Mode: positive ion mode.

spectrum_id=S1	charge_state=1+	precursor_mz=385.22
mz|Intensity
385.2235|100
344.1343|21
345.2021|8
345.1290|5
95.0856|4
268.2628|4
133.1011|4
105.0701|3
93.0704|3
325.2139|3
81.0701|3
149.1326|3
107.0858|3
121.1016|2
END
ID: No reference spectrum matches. No formula scored well. Fragments with one fitting formula: 149.1326 C11H17+, 133.1011 C10H13+, 121.1016 C9H13+, 107.0858 C8H11+, 105.0701 C8H9+, 95.0856 C7H11+, 93.0704 C7H9+, 81.0701 C6H9+. Eluted at 595 s.

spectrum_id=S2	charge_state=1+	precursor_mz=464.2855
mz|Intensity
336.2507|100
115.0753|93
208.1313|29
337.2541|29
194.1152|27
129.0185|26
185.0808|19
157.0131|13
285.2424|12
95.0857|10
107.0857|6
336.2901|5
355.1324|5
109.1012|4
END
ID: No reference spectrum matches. No formula scored well. Fragments with one fitting formula: 129.0185 C5H5O4+, 115.0753 C6H11O2+, 107.0857 C8H11+, 95.0857 C7H11+. Eluted at 598 s.

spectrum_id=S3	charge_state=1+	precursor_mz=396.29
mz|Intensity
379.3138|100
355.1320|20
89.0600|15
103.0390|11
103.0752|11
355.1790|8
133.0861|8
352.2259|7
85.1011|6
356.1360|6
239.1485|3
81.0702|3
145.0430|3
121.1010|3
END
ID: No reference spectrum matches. No formula scored well. Fragments with one fitting formula: 133.0861 C6H13O3+, 103.0390 C4H7O3+, 89.0600 C4H9O2+, 85.1011 C6H13+. Commonly read as 89.0600 (polyethylene glycol unit), though other structures fit. Eluted at 603 s.

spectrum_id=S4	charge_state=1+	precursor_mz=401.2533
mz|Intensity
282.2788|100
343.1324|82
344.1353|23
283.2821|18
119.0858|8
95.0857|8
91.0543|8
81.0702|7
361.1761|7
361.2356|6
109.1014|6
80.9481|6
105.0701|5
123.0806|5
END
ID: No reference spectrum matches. No formula scored well. Fragments with one fitting formula: 119.0858 C9H11+, 109.1014 C8H13+, 105.0701 C8H9+, 95.0857 C7H11+, 91.0543 C7H7+, 81.0702 C6H9+. Eluted at 603 s.

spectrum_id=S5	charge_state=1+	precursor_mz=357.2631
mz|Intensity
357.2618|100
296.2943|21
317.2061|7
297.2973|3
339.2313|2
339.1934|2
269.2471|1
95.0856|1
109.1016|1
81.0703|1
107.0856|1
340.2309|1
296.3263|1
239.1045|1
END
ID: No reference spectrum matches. No formula scored well. Fragments with one fitting formula: 109.1016 C8H13+, 107.0856 C8H11+, 95.0856 C7H11+, 81.0703 C6H9+. Eluted at 610 s.

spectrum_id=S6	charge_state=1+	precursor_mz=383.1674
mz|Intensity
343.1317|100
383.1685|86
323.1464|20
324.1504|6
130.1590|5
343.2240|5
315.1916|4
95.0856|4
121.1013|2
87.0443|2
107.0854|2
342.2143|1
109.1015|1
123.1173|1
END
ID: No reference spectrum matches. No formula scored well. Fragments with one fitting formula: 130.1590 C8H20N+. Eluted at 617 s.

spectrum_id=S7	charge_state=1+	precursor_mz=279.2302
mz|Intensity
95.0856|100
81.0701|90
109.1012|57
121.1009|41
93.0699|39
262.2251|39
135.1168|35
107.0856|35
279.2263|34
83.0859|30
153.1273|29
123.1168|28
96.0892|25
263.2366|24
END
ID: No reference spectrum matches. No formula scored well. Fragments with one fitting formula: 135.1168 C10H15+, 123.1168 C9H15+, 121.1009 C9H13+, 109.1012 C8H13+, 107.0856 C8H11+, 95.0856 C7H11+, 93.0699 C7H9+, 83.0859 C6H11+, 81.0701 C6H9+. Eluted at 618 s.

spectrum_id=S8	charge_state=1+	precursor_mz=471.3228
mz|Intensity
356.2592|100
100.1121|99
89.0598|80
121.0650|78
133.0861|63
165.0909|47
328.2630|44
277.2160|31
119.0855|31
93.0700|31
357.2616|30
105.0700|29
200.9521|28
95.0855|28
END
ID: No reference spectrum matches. No formula scored well. Fragments with one fitting formula: 133.0861 C6H13O3+, 121.0650 C8H9O+, 119.0855 C9H11+, 105.0700 C8H9+, 100.1121 C6H14N+, 95.0855 C7H11+, 93.0700 C7H9+, 89.0598 C4H9O2+. Commonly read as 133.0861 (polyethylene glycol unit), 89.0598 (polyethylene glycol unit), though other structures fit. Eluted at 624 s.

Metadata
Source given for the study: environmental samples
MS platform: Q Exactive
Preparation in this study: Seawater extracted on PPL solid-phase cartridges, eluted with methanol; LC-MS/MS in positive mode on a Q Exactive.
Method: positive mode
Extract: PPL solid-phase extraction
Material: seawater dissolved organic matter
Title: Marine DOM Hawaii K-Bay Survey
